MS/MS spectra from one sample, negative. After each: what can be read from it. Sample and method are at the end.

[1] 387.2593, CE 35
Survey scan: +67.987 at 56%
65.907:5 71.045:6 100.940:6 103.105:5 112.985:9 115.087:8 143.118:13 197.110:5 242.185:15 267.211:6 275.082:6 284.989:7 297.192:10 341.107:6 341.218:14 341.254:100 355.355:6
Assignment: Neutral losses: CH2O2 to 341.254, C2H6O to 341.218. No formula scored well. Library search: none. It comes off at 1.9 min.

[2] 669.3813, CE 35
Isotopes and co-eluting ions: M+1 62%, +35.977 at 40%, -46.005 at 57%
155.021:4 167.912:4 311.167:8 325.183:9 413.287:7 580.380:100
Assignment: Candidate ion formulas, none certain: C35H57O12- (91% of fragment height); C42H53O7- (91% of fragment height). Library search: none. It comes off at 1.9 min.

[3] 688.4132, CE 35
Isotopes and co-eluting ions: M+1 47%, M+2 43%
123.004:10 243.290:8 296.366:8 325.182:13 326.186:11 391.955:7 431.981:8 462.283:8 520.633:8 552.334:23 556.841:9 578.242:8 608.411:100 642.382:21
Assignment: Likely formula C32H59N7O7 ([M+Cl]-, ion C32H59ClN7O7-). A better scan would help confirm this. It comes off at 1.9 min.

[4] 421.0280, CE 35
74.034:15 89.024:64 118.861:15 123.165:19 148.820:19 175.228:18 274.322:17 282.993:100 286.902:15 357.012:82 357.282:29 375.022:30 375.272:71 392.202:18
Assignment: Neutral losses: CH2O2 to 375.022, CH2O2 + H2O to 357.012. No formula scored well. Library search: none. The spectrum may be mixed. It comes off at 1.9 min.

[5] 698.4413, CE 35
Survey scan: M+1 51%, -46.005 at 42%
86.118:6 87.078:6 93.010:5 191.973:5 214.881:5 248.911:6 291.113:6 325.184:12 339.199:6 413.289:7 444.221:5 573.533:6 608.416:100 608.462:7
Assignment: Ion formula C33H60N7O9-; adduct and structure open. Class: Carboxylic acids and derivatives. A better scan would help confirm this. It comes off at 1.9 min.
Fragment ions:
m/z 93.010 C4HN2O-

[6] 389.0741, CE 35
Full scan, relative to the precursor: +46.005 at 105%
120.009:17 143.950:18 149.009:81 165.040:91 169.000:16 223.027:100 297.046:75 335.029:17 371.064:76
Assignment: Neutral losses: H2O to 371.064. Candidate ion formulas, none certain: C14H18N2O9P- (93% of fragment height); C15H18ClN2O8- (93% of fragment height). Top candidate: [M-H]- of C14H19N2O9P. Assuming C14H18N2O9P-: fragments: 371.064 C14H16N2O8P-, 335.029 C10H12N2O9P-, 297.046 C8H14N2O8P-, 223.027 C9H8N2O3P-, 165.040 C5H9O6-, 149.009 C4H5O6-. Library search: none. It comes off at 1.9 min.

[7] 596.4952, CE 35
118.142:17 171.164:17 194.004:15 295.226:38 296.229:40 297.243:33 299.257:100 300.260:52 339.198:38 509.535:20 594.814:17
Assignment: Best ion formula, uncertain: C36H67O6-. What was isolated is the M+1 isotope of that ion. It comes off at 2.0 min.

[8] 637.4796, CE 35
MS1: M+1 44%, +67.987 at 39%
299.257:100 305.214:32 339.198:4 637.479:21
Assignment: Candidate ion formulas, none certain: C34H70O8P- (84% of fragment height); C41H65O5- (79% of fragment height). Top candidate: [M-H]- of C34H71O8P. Assuming C34H70O8P-: main product ions: 305.214 C19H29O3-, 299.257 C18H35O3-. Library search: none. It comes off at 2.1 min.

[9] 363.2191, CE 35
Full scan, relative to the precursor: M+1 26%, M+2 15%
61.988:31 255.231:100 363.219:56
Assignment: Best ion formula, uncertain: C18H35O5S-. It comes off at 2.1 min.
Fragment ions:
m/z 255.231 C16H31O2-
m/z 363.219 C18H35O5S- precursor

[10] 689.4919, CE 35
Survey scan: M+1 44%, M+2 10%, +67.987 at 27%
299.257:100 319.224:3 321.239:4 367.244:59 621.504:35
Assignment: Candidate ion formulas, none certain: C41H70O6P- (97% of fragment height); C48H65O3- (97% of fragment height). Top candidate: [M-H]- of C41H71O6P. Assuming C41H70O6P-: fragment formulas: 321.239 C20H33O3-, 299.257 C18H35O3-. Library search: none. It comes off at 2.1 min.

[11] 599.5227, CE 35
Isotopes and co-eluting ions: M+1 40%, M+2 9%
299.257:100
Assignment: Ion formula C36H71O6-; adduct and structure open. A better scan would help confirm this. It comes off at 2.1 min.
Fragment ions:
m/z 299.257 C18H35O3-

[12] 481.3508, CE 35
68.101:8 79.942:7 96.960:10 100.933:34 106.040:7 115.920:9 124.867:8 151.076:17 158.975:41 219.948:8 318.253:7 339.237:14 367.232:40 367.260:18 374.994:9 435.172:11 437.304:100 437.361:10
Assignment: Ion formula C28H49O6-; adduct and structure open. A better scan would help confirm this. Much of the strong signal is not assigned to this ion. The spectrum may be mixed. It comes off at 2.2 min.

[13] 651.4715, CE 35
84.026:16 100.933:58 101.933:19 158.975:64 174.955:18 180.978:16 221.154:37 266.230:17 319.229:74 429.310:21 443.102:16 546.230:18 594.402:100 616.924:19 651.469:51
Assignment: Best ion formula, uncertain: C33H68N2O8P-. A better scan would help confirm this. The spectrum may be mixed. It comes off at 2.2 min.
Fragment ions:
m/z 174.955 C3N2O5P-
m/z 221.154 C14H21O2-
m/z 651.469 C33H68N2O8P- precursor

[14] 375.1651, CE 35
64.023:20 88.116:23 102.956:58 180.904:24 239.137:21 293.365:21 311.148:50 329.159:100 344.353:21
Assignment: Best ion formula, uncertain: C17H27O9-. A better scan would help confirm this. The spectrum may be mixed. It comes off at 2.2 min.

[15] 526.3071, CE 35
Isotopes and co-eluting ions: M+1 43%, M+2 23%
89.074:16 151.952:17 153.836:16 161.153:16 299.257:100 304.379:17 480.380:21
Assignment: Best ion formula, uncertain: C24H47NO9P-. What was isolated is the M+2 isotope of that ion. It comes off at 2.2 min.

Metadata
Organism or sample type: Homo sapiens
Mass spectrometer: Obitrap ID-X Tribrid
Clinical group: deceased body donor
Material: tibial bone
Method: HILIC, negative ESI, metabolomics
Time: 834 days post-mortem
Decomposition stage: Skeletonised
Dataset: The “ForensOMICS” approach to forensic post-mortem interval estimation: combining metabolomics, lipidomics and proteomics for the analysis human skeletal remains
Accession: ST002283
